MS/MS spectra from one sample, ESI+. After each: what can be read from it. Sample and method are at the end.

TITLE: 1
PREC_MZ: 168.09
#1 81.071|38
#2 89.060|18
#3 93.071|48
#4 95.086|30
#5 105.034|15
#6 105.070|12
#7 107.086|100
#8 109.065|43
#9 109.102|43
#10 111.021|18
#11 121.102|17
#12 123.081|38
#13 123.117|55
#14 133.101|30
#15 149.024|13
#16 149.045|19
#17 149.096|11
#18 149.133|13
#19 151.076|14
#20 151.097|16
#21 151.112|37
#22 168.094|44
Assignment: Fragments with one fitting formula: 133.101 C10H13+, 123.081 C8H11O+, 109.065 C7H9O+, 107.086 C8H11+, 105.070 C8H9+, 95.086 C7H11+, 93.071 C7H9+. Retention 1746 s.

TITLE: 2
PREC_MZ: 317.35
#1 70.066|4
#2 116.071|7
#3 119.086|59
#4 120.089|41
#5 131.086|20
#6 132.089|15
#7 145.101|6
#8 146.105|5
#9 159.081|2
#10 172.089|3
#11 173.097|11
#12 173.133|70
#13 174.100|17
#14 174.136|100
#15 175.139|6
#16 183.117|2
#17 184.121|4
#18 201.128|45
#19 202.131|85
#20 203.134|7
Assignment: Fragments with one fitting formula: 116.071 C5H10NO2+. Retention 1744 s.

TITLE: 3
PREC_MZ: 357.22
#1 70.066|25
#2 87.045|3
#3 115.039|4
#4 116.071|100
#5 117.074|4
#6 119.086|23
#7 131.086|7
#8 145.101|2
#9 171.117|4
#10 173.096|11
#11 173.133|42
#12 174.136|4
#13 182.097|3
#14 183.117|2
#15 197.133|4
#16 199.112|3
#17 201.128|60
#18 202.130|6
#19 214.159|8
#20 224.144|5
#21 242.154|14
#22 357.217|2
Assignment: Fragments with one fitting formula: 173.133 C13H17+, 131.086 C10H11+, 119.086 C9H11+, 116.071 C5H10NO2+, 70.066 C4H8N+. Retention 1750 s.

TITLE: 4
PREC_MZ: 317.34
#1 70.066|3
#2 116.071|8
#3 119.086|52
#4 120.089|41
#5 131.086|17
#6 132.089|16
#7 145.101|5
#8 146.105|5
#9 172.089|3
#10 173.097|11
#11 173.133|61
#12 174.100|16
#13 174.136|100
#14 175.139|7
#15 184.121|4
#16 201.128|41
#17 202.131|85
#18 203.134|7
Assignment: Fragments with one fitting formula: 116.071 C5H10NO2+. Retention 1747 s.

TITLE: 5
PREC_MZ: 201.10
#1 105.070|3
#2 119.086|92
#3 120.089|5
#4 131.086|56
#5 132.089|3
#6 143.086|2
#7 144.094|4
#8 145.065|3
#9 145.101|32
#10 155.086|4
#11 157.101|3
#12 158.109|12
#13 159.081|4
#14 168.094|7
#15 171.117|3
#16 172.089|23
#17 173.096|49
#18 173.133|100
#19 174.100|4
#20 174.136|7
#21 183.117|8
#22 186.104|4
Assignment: Fragments with one fitting formula: 131.086 C10H11+, 119.086 C9H11+. Retention 1747 s.

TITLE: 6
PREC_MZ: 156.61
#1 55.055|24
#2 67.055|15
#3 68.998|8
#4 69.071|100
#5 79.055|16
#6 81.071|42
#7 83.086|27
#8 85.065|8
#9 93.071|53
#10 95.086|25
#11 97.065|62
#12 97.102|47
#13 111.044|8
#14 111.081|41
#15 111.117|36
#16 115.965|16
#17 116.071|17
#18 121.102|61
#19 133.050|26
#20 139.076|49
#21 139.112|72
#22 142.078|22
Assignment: Not annotated. Retention 1746 s.

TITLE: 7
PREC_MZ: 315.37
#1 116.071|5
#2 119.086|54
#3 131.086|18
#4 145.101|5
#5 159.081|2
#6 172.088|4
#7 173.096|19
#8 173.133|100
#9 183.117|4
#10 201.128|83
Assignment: No annotation. Retention 1746 s.

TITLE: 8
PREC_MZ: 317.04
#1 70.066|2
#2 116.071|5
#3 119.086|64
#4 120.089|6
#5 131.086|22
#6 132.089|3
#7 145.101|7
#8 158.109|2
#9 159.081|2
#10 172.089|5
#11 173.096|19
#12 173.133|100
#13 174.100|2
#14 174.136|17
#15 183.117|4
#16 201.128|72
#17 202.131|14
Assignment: Unknown. Retention 1745 s.

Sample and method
Species: Aspergillus aculeatus
MS platform: Q Exactive
Study design: Fungal artificial chromosome mass spectrometry (FAC-MS) study in which Aspergillus species extracts are used to detect metabolites from heterologously expressed biosynthetic gene clusters. Runs cover A. aculeatus, A. terreus and A. wentii, four each.
Project: FAC-MS A terreus
